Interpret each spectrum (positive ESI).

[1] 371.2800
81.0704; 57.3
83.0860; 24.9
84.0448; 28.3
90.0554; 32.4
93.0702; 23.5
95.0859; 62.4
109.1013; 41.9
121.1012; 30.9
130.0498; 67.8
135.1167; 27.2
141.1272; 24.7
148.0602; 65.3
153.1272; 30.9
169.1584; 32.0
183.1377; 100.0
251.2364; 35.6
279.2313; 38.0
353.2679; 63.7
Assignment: Likely formula C21H38O5 ([M+H]+, ion C21H39O5+). (p = 0.84). Elutes at 5.2 min.
Assigned peaks: 81.0704 = C6H9+ | 83.0860 = C6H11+ | 93.0702 = C7H9+ | 95.0859 = C7H11+ | 109.1013 = C8H13+ | 135.1167 = C10H15+ | 141.1272 = C9H17O+ | 153.1272 = C10H17O+ | 169.1584 = C11H21O+ | 183.1377 = C11H19O2+ | 251.2364 = C17H31O+ | 279.2313 = C18H31O2+ | 353.2679 = C21H37O4+

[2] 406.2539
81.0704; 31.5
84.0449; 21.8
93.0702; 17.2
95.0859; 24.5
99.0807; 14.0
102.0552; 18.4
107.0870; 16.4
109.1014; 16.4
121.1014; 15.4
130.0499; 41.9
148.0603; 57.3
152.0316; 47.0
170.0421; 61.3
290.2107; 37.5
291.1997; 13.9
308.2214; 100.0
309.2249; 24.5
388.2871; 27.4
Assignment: Low-mass fragments fit 130.0499 C5H8NO3+, 109.1014 C8H13+, 102.0552 C4H8NO2+, 99.0807 C6H11O+, 95.0859 C7H11+, 93.0702 C7H9+, 84.0449 C4H6NO+, 81.0704 C6H9+. Commonly read as 84.0449 (glutamate or glutamine fragment), though other structures fit. Elutes at 5.3 min.

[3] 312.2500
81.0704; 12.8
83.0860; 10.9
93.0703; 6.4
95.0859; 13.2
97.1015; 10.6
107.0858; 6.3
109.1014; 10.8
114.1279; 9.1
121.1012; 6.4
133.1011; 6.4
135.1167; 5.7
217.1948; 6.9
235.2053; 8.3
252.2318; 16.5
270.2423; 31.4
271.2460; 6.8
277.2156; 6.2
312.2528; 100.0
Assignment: Low-mass fragments fit 114.1279 C7H16N+, 109.1014 C8H13+, 107.0858 C8H11+, 97.1015 C7H13+, 95.0859 C7H11+, 93.0703 C7H9+, 83.0860 C6H11+, 81.0704 C6H9+. Elutes at 5.3 min.

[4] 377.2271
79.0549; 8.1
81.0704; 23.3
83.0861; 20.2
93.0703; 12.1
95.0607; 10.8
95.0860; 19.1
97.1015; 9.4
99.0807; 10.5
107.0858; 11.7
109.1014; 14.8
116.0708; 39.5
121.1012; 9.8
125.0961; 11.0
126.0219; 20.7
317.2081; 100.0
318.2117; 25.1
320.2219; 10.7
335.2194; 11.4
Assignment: Low-mass fragments fit 116.0708 C5H10NO2+, 109.1014 C8H13+, 107.0858 C8H11+, 99.0807 C6H11O+, 97.1015 C7H13+, 95.0860 C7H11+, 95.0607 C5H7N2+, 93.0703 C7H9+, 83.0861 C6H11+, 81.0704 C6H9+, 79.0549 C6H7+. Formula candidates: C17H33N2O7+ (83% of fragment height). Elutes at 5.3 min.

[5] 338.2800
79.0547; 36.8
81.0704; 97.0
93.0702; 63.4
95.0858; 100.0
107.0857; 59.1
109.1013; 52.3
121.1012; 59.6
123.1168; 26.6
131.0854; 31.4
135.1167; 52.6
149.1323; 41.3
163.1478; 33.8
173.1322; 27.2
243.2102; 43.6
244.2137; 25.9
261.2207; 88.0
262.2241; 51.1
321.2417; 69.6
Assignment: Low-mass fragments fit 173.1322 C13H17+, 163.1478 C12H19+, 149.1323 C11H17+, 135.1167 C10H15+, 131.0854 C10H11+, 123.1168 C9H15+, 109.1013 C8H13+, 107.0857 C8H11+, 95.0858 C7H11+, 93.0702 C7H9+, 81.0704 C6H9+, 79.0547 C6H7+. Formula candidates: C19H36N3O2+ (91% of fragment height). Elutes at 5.3 min.

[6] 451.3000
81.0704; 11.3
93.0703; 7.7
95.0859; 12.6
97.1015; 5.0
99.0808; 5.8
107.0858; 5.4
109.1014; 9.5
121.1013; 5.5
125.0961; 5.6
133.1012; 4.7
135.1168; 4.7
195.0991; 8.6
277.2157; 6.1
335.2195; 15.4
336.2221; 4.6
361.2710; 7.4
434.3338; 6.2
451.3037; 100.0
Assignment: Low-mass fragments fit 135.1168 C10H15+, 109.1014 C8H13+, 107.0858 C8H11+, 99.0808 C6H11O+, 97.1015 C7H13+, 95.0859 C7H11+, 93.0703 C7H9+, 81.0704 C6H9+. Elutes at 5.3 min.

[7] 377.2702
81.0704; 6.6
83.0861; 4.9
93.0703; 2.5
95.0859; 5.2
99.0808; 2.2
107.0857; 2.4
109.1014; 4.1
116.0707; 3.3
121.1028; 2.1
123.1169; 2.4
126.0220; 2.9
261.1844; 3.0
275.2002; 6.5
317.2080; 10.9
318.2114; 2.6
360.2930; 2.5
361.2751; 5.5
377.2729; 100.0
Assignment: Low-mass fragments fit 123.1169 C9H15+, 116.0707 C5H10NO2+, 109.1014 C8H13+, 107.0857 C8H11+, 99.0808 C6H11O+, 95.0859 C7H11+, 93.0703 C7H9+, 83.0861 C6H11+, 81.0704 C6H9+. Elutes at 5.3 min.

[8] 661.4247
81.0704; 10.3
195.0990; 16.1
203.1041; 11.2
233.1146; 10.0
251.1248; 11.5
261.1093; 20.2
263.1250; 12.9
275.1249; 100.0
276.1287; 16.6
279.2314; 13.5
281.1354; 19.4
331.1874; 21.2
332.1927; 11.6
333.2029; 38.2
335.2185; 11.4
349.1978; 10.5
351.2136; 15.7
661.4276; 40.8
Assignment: Low-mass fragments fit 81.0704 C6H9+. Elutes at 5.3 min.

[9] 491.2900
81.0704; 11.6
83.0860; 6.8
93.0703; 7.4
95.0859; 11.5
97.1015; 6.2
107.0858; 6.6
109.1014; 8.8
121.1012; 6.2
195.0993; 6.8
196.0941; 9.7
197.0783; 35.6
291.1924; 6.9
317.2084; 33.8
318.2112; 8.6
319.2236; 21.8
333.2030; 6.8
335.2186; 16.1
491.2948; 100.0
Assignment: Low-mass fragments fit 109.1014 C8H13+, 107.0858 C8H11+, 97.1015 C7H13+, 95.0859 C7H11+, 93.0703 C7H9+, 83.0860 C6H11+, 81.0704 C6H9+. Elutes at 5.3 min.

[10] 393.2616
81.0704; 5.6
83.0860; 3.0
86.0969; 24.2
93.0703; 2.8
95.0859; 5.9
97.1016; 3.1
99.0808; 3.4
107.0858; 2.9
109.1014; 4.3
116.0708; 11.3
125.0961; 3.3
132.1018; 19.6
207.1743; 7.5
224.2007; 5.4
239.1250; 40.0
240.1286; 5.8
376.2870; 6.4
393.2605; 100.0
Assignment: Low-mass fragments fit 132.1018 C6H14NO2+, 116.0708 C5H10NO2+, 109.1014 C8H13+, 107.0858 C8H11+, 99.0808 C6H11O+, 97.1016 C7H13+, 95.0859 C7H11+, 93.0703 C7H9+, 86.0969 C5H12N+, 83.0860 C6H11+, 81.0704 C6H9+. Commonly read as 86.0969 (leucine or isoleucine immonium), though other structures fit. Elutes at 5.3 min.

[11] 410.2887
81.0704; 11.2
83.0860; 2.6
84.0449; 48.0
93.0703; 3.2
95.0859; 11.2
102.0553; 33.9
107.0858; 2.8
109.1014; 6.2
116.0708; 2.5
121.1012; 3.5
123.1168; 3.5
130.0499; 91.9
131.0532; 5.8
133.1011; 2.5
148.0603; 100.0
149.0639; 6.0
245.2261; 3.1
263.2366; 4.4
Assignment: Likely formula C23H39NO5 ([M+H]+, ion C23H40NO5+). Likely class: Carboxylic acids and derivatives. (p = 0.98). Elutes at 5.3 min.
Assigned peaks: 81.0704 = C6H9+ | 84.0449 = C4H6NO+ | 95.0859 = C7H11+ | 102.0553 = C4H8NO2+ | 109.1014 = C8H13+ | 130.0499 = C5H8NO3+ | 148.0603 = C5H10NO4+ | 263.2366 = C18H31O+

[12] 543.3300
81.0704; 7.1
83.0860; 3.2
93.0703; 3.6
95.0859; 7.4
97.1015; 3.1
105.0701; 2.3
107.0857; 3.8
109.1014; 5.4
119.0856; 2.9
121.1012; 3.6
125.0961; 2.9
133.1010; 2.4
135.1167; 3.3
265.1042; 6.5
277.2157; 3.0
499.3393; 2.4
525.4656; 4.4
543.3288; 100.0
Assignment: Low-mass fragments fit 135.1167 C10H15+, 119.0856 C9H11+, 109.1014 C8H13+, 107.0857 C8H11+, 105.0701 C8H9+, 97.1015 C7H13+, 95.0859 C7H11+, 93.0703 C7H9+, 83.0860 C6H11+, 81.0704 C6H9+. Formula candidates: C30H48NaO7+ (94% of fragment height). Elutes at 5.3 min.

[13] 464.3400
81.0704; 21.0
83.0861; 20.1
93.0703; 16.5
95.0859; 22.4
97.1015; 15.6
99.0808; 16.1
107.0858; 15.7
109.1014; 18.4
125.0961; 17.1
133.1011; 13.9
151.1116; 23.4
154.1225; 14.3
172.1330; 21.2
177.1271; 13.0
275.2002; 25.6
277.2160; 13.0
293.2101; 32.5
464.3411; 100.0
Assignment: Low-mass fragments fit 109.1014 C8H13+, 107.0858 C8H11+, 99.0808 C6H11O+, 97.1015 C7H13+, 95.0859 C7H11+, 93.0703 C7H9+, 83.0861 C6H11+, 81.0704 C6H9+. Elutes at 5.3 min.

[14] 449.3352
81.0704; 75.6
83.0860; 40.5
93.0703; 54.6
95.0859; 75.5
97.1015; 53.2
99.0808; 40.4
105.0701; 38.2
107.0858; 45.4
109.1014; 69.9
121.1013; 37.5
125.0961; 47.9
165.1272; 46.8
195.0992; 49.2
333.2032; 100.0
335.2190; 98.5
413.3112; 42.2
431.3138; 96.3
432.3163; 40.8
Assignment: Low-mass fragments fit 109.1014 C8H13+, 107.0858 C8H11+, 105.0701 C8H9+, 99.0808 C6H11O+, 97.1015 C7H13+, 95.0859 C7H11+, 93.0703 C7H9+, 83.0860 C6H11+, 81.0704 C6H9+. Elutes at 5.3 min.

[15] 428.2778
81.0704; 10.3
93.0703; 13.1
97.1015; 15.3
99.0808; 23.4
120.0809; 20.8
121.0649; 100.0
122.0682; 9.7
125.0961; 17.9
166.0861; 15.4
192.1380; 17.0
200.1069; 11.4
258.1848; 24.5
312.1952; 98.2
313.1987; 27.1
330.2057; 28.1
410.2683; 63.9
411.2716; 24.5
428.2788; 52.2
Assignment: Best ion formula, uncertain: C26H38NO4+. (p = 0.70). Elutes at 5.3 min.
Assigned peaks: 81.0704 = C6H9+ | 93.0703 = C7H9+ | 97.1015 = C7H13+ | 99.0808 = C6H11O+ | 120.0809 = C8H10N+ | 121.0649 = C8H9O+ | 166.0861 = C9H12NO2+ | 192.1380 = C12H18NO+ | 200.1069 = C13H14NO+ | 258.1848 = C17H24NO+ | 312.1952 = C20H26NO2+ | 330.2057 = C20H28NO3+ | 410.2683 = C26H36NO3+ | 428.2788 = C26H38NO4+ precursor

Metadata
Species named by the depositors: Homo sapiens
Mass spectrometer: Q Exactive
Preparation in this study: Soil swab extracts analysed by LC-MS/MS on a Q Exactive; injection blanks and an extraction blank included.
Time: 14 days since placement
Material: soil beneath corpse left hip
Health: post rupture
Treatment: corpse decomposition
Setting: pine forest
Data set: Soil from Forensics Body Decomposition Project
